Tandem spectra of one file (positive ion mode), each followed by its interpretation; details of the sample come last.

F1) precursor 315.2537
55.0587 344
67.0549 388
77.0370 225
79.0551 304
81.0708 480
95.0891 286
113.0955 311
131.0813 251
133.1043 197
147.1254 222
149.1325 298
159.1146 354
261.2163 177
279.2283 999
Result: Composition C18H35O4+; not identified further. RT 1538 s.

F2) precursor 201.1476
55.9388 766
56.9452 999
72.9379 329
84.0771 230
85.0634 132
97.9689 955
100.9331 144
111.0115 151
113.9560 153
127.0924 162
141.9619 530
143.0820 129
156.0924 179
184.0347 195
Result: Likely inorganic or metal-containing ion. Estimated probability 0.80. RT 1599 s.

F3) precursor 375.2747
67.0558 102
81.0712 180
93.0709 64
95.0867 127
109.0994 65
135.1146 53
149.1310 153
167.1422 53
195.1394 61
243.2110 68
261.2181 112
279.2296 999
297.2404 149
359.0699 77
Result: Low-mass fragments fit 95.0867 C7H11+, 93.0709 C7H9+. Candidate ion formulas, none certain: C21H35N4O2+ 0.09. RT 1540 s.

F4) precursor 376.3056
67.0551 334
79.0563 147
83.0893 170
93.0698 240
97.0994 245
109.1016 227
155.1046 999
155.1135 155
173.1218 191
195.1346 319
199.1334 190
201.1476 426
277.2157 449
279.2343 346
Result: Likely formula C20H38O5 ([M+NH4]+, ion C20H42NO5+). Much of the strong signal is not assigned to this ion. RT 1596 s.

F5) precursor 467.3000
81.0696 195 C6H9+
95.0863 132 C7H11+
99.0445 209 C5H7O2+
109.0647 700 C7H9O+
149.1333 165 C11H17+
209.2036 156
235.2132 207
237.1858 125 C15H25O2+
265.2490 264
287.2391 137 C20H31O+
305.2454 999 C20H33O2+
323.2474 194
323.2765 301
467.3045 783 C26H43O7+ (precursor)
Result: Ion formula probably C26H43O7+. Estimated probability 0.80. RT 1557 s.

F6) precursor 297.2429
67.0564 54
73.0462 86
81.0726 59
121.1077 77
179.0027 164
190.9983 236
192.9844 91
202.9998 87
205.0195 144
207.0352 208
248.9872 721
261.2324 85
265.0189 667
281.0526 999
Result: Likely siloxane background ion. Estimated probability 0.95. RT 1573 s.

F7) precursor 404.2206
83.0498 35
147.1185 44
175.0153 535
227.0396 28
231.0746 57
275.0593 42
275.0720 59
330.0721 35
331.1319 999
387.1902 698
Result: Likely metal adduct ion. Estimated probability 0.57. RT 1611 s.

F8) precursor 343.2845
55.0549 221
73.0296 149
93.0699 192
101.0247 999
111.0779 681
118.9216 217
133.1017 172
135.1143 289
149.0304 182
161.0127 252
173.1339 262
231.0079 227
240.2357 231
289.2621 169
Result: Low-mass fragments fit 133.1017 C10H13+, 93.0699 C7H9+, 73.0296 C3H5O2+, 55.0549 C4H7+. RT 1552 s.

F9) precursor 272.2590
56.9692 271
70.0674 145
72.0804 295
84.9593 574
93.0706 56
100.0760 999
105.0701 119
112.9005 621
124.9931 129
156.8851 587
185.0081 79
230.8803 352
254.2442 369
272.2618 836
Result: Low-mass fragments fit 72.0804 C4H10N+. RT 1582 s.

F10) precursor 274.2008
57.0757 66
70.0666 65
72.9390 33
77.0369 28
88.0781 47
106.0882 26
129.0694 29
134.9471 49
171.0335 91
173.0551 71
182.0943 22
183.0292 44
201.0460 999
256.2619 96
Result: Ion formula probably C14H28NO4+. The call may need more than this one scan. RT 1607 s.

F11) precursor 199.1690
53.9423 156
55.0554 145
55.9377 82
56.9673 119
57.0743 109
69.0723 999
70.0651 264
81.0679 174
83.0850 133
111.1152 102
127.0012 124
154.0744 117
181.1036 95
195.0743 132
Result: Low-mass fragments fit 83.0850 C6H11+, 55.0554 C4H7+. RT 1585 s.

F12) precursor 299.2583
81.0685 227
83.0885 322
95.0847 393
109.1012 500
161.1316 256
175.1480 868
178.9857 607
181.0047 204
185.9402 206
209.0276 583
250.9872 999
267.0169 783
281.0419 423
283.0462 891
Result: Ion formula probably C18H35O3+. Much of the strong signal is not assigned to this ion. RT 1586 s.

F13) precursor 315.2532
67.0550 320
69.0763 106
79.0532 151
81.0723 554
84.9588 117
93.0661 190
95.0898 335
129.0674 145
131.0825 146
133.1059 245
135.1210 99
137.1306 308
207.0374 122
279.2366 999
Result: Likely formula C18H34O4 ([M+H]+, ion C18H35O4+). RT 1574 s.

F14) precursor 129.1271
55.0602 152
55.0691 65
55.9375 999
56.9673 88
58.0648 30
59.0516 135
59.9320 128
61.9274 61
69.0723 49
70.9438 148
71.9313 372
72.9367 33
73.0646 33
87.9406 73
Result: Likely formula C8H16O ([M+H]+, ion C8H17O+). Much of the strong signal is not assigned to this ion. RT 1544 s.

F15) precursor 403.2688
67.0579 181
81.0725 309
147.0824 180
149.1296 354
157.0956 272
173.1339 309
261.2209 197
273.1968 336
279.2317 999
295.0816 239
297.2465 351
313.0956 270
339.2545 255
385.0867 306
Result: Mass differences fit CH2O2 + H2O to 339.2545. Low-mass fragments fit 173.1339 C13H17+. RT 1599 s.

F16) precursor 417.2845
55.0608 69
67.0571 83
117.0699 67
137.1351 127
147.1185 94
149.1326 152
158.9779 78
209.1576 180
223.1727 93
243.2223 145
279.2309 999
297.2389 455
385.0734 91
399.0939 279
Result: Ion formula probably C22H41O7+. RT 1564 s.

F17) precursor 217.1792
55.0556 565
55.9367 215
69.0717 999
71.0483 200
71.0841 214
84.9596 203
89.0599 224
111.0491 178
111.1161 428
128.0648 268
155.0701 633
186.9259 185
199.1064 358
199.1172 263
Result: Ion formula probably C12H25O3+. Much of the strong signal is not assigned to this ion. RT 1584 s.

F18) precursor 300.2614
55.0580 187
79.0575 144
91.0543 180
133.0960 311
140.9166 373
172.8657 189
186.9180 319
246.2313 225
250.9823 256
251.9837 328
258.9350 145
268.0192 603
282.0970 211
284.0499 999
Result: Mass differences fit 3 H2O to 246.2313. Low-mass fragments fit 133.0960 C5H13N2O2+, 91.0543 C7H7+. Possible markers: 91.0543 (benzyl or tropylium). RT 1562 s.

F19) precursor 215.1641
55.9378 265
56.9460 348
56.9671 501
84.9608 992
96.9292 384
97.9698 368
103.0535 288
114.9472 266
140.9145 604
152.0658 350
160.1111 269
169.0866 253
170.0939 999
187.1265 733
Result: Ion formula probably C12H23O3+. Much of the strong signal is not assigned to this ion. RT 1606 s.

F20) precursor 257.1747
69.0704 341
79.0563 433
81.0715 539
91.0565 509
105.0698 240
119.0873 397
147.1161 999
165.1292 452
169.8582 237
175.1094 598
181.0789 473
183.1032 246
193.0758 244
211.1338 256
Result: Likely formula C14H24O4 ([M+H]+, ion C14H25O4+). Much of the strong signal is not assigned to this ion. RT 1550 s.

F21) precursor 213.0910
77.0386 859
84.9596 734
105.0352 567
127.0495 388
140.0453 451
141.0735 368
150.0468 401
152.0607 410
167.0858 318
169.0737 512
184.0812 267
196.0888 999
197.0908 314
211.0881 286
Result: Composition C14H13O2+; not identified further. RT 1553 s.

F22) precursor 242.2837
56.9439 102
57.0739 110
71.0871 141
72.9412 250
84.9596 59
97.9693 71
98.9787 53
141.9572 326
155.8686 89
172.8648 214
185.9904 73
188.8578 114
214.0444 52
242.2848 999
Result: Ion formula probably C16H36N+. Much of the strong signal is not assigned to this ion. RT 1570 s.

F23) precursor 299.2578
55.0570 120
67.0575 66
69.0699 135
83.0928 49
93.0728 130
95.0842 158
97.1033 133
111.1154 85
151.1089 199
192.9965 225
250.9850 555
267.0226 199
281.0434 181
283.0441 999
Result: Likely formula C18H34O3 ([M+H]+, ion C18H35O3+). Much of the strong signal is not assigned to this ion. RT 1555 s.

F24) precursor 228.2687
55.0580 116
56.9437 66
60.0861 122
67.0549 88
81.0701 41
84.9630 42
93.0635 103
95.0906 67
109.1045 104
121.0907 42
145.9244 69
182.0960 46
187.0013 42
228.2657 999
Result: Not annotated. RT 1608 s.

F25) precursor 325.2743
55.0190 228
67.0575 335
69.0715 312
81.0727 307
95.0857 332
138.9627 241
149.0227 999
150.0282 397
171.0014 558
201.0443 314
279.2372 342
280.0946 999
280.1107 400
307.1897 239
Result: Ion formula probably C20H37O3+. Much of the strong signal is not assigned to this ion. RT 1621 s.

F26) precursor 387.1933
57.0715 26
77.0410 36
83.0500 39
101.0614 22
147.1182 25
157.0042 29
175.0155 917 C6H8O4P+
227.0474 52 C10H12O4P+
231.0783 117 C10H16O4P+
275.0688 172 C11H16O6P+
331.1300 999 C15H24O6P+ (C4H8 lost)
387.1893 183 C19H32O6P+ (precursor)
Result: Ion formula probably C19H32O6P+. Estimated probability 0.66. RT 1610 s.

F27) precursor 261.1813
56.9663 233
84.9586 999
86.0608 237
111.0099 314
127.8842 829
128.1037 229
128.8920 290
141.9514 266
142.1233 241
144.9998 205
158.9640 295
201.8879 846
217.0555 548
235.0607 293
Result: Low-mass fragments fit 142.1233 C8H16NO+, 86.0608 C4H8NO+. RT 1604 s.

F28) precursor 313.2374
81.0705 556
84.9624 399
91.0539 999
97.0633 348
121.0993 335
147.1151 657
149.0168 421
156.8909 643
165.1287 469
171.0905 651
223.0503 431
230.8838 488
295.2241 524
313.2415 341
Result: Composition C18H33O4+; not identified further. Much of the strong signal is not assigned to this ion. RT 1618 s.

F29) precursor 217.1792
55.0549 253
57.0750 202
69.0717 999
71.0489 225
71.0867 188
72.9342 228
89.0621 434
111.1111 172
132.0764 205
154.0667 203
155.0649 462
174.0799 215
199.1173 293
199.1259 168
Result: Ion formula probably C12H25O3+. Much of the strong signal is not assigned to this ion. RT 1542 s.

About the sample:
Source given for the study: vinegar
Instrument: Agilent 5977B,  TripleTOF5600
Material: commercial vinegar
Title: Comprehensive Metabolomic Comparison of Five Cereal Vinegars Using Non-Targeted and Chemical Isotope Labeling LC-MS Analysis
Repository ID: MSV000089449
